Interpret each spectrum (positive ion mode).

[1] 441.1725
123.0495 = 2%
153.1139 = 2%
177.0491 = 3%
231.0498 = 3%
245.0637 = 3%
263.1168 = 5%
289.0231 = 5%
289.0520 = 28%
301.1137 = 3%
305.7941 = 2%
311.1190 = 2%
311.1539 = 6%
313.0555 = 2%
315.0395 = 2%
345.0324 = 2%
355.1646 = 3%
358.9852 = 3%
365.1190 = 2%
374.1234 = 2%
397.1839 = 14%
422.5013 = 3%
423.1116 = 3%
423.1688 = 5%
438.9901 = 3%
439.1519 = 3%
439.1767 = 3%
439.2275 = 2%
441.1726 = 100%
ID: Ion formula probably C19H30NaO10+. RT = 2.7 min.
Peak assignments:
- 441.1726 C19H30NaO10+ (precursor)
- 397.1839 C18H30NaO8+ (loss of CO2)
- 289.0520 C9H14NaO9+
- 245.0637 C8H14NaO7+
- 231.0498 C9H11O7+

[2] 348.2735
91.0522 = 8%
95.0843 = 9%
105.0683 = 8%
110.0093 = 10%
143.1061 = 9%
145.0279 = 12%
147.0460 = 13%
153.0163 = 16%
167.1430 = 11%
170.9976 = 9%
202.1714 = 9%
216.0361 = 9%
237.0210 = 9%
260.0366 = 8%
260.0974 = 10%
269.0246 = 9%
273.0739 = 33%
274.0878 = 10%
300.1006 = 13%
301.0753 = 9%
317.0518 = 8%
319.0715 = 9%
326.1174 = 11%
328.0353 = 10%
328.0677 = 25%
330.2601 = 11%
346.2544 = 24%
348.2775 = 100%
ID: Small ions: 143.1061 C8H15O2+. RT = 2.6 min

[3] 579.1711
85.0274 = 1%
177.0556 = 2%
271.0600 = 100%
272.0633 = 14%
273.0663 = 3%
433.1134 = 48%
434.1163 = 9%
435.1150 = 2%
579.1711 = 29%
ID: Tentatively Isorhoifolin, CC1OC(OCC2OC(Oc3cc(O)c4c(=O)cc(-c5ccc(O)cc5)oc4c3)C(O)C(O)C2O)C(O)C(O)C1O or a related isomer (C27H30O14, [M+H]+). RT = 2.7 min.
Peak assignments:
- 579.1711 C27H31O14+ (precursor)
- 433.1134 C21H21O10+
- 271.0600 C15H11O5+
Candidates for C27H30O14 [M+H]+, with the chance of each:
- Isorhoifolin, CC1OC(OCC2OC(Oc3cc(O)c4c(=O)cc(-c5ccc(O)cc5)oc4c3)C(O)C(O)C2O)C(O)C(O)C1O: 0.68
- something else: 0.32

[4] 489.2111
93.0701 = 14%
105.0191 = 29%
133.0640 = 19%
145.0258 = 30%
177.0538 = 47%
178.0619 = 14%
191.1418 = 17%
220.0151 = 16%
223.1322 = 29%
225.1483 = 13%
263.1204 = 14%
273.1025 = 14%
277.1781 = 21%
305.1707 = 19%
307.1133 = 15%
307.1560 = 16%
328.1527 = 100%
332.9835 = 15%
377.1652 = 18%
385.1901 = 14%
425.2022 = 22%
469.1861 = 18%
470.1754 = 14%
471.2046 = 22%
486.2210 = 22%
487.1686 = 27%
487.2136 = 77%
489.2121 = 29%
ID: Ion formula probably C26H33O9+. This scan alone may not settle the call. RT = 2.6 min

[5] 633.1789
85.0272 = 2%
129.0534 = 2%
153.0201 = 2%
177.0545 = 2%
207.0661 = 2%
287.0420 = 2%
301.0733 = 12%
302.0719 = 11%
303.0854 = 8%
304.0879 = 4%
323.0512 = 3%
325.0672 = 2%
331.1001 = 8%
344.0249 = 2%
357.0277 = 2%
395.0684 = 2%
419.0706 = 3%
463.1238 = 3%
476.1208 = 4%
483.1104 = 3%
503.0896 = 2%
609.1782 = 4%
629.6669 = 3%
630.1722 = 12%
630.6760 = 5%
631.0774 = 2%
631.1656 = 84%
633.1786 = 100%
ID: The ion is C28H34NaO15+. RT = 2.8 min

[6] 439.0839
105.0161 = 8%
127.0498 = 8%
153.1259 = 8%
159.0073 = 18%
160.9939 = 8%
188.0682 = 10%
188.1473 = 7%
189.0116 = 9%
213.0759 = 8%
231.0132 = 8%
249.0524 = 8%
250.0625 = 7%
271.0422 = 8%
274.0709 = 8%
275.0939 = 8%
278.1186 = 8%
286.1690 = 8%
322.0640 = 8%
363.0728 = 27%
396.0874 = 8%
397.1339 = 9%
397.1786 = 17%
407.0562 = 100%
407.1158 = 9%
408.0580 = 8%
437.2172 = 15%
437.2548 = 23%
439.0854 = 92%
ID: The ion is C17H20NaO12+. This scan alone may not settle the call. RT = 2.5 min

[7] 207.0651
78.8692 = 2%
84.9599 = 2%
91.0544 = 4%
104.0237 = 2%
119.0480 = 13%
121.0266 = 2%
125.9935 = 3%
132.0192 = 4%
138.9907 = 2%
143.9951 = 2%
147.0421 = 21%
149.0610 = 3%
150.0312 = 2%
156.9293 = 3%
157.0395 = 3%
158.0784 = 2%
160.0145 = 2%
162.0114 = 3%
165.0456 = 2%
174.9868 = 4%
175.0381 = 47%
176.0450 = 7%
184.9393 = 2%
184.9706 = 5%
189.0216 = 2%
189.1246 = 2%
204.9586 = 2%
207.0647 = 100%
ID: Ion C11H11O4+, likely [M+H]+ of C11H10O4; structure open. This scan alone may not settle the call. RT = 2.8 min.
Peak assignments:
- 207.0647 C11H11O4+ (precursor)
- 175.0381 C10H7O3+ (loss of CH4O)
- 91.0544 C7H7+

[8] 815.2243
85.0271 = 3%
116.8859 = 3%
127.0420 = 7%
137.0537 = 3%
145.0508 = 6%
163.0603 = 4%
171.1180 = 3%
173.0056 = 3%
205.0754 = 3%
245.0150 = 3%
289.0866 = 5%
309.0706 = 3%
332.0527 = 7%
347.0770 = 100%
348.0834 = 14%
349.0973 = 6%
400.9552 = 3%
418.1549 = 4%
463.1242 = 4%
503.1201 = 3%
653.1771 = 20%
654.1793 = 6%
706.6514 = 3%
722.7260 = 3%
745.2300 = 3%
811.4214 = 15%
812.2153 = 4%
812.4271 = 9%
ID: The ion is C35H43O22+. RT = 2.5 min

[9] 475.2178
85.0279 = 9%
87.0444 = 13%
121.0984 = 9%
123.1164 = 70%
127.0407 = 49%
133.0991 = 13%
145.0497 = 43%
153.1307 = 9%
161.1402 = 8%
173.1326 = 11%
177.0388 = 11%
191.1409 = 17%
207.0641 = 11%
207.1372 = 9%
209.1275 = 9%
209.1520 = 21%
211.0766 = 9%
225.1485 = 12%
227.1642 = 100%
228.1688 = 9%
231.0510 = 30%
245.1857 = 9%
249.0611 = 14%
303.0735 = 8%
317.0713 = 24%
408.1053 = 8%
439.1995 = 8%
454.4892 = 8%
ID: Ion C22H35O11+, likely [M+H]+ of C22H34O11; structure open. RT = 2.7 min.
Peak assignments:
- 249.0611 C9H13O8+
- 227.1642 C13H23O3+
- 225.1485 C13H21O3+
- 207.1372 C13H19O2+
- 207.0641 C11H11O4+
- 177.0388 C6H9O6+
- 173.1326 C13H17+
- 145.0497 C6H9O4+
- 123.1164 C9H15+
- 87.0444 C4H7O2+
- 85.0279 C4H5O2+

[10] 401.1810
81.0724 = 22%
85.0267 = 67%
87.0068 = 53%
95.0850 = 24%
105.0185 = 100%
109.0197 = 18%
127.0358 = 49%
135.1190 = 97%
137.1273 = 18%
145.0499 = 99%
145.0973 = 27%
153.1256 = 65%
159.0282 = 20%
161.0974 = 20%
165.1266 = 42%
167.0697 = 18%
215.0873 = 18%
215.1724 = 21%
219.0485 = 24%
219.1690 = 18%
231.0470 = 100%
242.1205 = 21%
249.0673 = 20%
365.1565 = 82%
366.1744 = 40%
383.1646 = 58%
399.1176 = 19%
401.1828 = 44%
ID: Ion formula probably C19H29O9+. Some main peaks are unassigned, so the spectrum may be mixed. RT = 2.6 min

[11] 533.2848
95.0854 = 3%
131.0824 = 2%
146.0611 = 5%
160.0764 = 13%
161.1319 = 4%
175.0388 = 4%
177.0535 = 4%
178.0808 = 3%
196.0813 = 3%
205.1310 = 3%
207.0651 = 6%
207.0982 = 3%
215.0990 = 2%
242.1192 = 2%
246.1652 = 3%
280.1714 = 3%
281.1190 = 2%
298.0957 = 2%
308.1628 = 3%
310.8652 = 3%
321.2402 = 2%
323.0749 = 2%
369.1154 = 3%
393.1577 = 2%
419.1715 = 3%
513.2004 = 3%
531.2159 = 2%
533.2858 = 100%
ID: Small ions: 161.1319 C12H17+, 95.0854 C7H11+. RT = 2.6 min

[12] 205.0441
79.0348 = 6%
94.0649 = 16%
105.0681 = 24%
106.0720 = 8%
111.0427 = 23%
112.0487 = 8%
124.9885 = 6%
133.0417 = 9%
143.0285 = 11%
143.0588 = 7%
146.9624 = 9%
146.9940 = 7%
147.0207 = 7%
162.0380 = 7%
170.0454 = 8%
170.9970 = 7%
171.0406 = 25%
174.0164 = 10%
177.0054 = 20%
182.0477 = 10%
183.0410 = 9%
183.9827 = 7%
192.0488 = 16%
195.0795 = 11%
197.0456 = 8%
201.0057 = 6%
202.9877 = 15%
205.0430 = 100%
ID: Neutral losses: HNCO to 162.0380. RT = 2.6 min

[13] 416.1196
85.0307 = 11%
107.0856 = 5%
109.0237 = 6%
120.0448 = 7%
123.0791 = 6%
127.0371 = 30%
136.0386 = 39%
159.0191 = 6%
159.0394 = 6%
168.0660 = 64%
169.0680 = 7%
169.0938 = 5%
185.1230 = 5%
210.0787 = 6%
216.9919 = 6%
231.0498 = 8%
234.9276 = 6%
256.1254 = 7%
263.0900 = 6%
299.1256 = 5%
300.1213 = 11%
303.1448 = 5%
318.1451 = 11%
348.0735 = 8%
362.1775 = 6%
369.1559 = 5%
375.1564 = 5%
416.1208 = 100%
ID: Small ions: 107.0856 C8H11+. RT = 2.6 min

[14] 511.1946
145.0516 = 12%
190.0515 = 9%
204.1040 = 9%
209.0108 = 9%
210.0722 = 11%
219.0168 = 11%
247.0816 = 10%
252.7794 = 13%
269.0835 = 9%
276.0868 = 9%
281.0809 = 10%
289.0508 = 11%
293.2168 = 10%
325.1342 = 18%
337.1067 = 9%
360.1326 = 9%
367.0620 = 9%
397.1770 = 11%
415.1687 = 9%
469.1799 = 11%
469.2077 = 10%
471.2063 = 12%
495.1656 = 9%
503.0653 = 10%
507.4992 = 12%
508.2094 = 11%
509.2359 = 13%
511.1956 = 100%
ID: Ion formula probably C26H32NaO9+. This scan alone may not settle the call. RT = 2.6 min

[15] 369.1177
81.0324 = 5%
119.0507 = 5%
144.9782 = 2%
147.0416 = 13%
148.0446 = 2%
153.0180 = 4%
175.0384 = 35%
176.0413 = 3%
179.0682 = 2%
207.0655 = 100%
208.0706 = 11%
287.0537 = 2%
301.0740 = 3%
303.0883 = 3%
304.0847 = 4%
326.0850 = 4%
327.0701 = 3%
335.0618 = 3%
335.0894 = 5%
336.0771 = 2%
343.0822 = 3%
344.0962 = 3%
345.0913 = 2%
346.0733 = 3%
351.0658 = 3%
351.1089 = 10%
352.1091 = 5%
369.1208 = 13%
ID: Ion C17H21O9+, likely [M+H]+ of C17H20O9; structure open. This scan alone may not settle the call. RT = 2.8 min.
Peak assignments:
- 369.1208 C17H21O9+ (precursor)
- 207.0655 C11H11O4+
- 175.0384 C10H7O3+
- 81.0324 C5H5O+

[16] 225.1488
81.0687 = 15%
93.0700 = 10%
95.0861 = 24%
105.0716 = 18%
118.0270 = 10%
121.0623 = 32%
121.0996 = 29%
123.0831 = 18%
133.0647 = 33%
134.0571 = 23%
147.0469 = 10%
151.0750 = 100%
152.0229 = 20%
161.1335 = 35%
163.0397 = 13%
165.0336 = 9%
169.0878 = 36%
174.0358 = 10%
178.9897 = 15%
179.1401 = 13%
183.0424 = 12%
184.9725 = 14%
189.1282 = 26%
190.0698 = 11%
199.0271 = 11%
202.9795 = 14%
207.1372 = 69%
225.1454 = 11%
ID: The ion is C13H21O3+. RT = 2.6 min

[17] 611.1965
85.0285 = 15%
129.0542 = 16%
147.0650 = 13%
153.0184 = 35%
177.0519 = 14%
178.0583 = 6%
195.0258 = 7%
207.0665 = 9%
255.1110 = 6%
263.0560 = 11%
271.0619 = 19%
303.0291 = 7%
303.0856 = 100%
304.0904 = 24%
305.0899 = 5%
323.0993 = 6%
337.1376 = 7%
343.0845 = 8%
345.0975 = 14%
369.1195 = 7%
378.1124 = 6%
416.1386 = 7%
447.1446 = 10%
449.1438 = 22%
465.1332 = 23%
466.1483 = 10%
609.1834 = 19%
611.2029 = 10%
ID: Tentatively Hesperidin, COc1ccc(C2CC(=O)c3c(O)cc(OC4OC(COC5OC(C)C(O)C(O)C5O)C(O)C(O)C4O)cc3O2)cc1O or a related isomer (C28H34O15, [M+H]+). Class: Flavonoids. RT = 2.7 min.
Peak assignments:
- 611.2029 C28H35O15+ (precursor)
- 449.1438 C22H25O10+
- 447.1446 C26H23O7+
- 345.0975 C18H17O7+
- 303.0856 C16H15O6+
- 153.0184 C7H5O4+
- 147.0650 C6H11O4+
- 129.0542 C6H9O3+
- 85.0285 C4H5O2+
Candidates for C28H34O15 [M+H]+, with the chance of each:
- Hesperidin, COc1ccc(C2CC(=O)c3c(O)cc(OC4OC(COC5OC(C)C(O)C(O)C5O)C(O)C(O)C4O)cc3O2)cc1O: 0.62
- Neohesperidin, COc1ccc(C2CC(=O)c3c(O)cc(OC4OC(CO)C(O)C(O)C4OC4OC(C)C(O)C(O)C4O)cc3O2)cc1O: 0.04
- Clematin, COc1cc(C2CC(=O)c3c(O)cc(OC4OC(COC5OC(C)C(O)C(O)C5O)C(O)C(O)C4O)cc3O2)ccc1O: 0.04
- something else: 0.30

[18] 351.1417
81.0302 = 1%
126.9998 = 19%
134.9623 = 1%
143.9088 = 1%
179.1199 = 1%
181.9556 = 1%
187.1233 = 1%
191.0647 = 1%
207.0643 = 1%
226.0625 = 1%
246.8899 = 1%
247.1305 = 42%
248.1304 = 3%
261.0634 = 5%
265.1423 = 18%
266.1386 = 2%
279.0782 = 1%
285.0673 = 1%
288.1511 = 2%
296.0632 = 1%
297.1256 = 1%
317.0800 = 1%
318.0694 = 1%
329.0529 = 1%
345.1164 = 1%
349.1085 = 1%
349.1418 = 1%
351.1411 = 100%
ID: Ion C16H24NaO7+, likely [M+Na]+ of C16H24O7; structure open. RT = 2.6 min.
Peak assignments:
- 351.1411 C16H24NaO7+ (precursor)
- 265.1423 C15H21O4+ (loss of CH3NaO3)
- 247.1305 C13H20NaO3+
- 126.9998 C3H4NaO4+

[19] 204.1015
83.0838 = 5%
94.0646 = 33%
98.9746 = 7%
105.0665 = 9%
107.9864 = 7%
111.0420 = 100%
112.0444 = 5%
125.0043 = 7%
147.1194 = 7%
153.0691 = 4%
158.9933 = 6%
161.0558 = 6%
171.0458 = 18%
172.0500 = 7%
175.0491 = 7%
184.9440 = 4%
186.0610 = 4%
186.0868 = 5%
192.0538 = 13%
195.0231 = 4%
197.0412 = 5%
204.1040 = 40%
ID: The ion is C12H14NO2+. This scan alone may not settle the call. Some main peaks are unassigned, so the spectrum may be mixed. RT = 2.6 min

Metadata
Sample origin: Citrus sinensis
Mass spectrometer: maXis 4G
Study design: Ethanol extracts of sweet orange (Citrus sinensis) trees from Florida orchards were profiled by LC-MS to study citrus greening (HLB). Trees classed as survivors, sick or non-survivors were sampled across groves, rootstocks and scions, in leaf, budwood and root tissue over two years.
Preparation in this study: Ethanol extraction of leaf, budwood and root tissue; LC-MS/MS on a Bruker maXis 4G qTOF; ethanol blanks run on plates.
Material: Leaf
Strain: Hamlin scion
Extract: ethanol
Title: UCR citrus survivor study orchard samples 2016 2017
